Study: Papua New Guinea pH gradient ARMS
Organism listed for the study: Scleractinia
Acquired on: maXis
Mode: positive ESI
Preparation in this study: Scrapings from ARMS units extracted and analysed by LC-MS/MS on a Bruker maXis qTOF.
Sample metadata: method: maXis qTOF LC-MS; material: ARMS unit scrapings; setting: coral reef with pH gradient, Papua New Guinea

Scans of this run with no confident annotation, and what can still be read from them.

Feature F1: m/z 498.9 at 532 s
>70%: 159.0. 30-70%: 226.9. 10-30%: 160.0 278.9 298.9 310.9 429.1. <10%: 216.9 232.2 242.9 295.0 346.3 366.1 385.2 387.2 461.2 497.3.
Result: Likely inorganic or metal-containing ion. A better scan would help confirm this.

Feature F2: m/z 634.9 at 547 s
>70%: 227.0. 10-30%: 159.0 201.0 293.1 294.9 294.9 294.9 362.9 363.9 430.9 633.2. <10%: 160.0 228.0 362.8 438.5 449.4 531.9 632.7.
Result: Likely inorganic or metal-containing ion. A better scan would help confirm this.

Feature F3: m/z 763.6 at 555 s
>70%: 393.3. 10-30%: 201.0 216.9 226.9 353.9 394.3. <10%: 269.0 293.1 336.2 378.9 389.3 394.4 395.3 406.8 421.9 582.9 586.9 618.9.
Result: Best ion formula, uncertain: C41H84N2O8P+. A better scan would help confirm this.
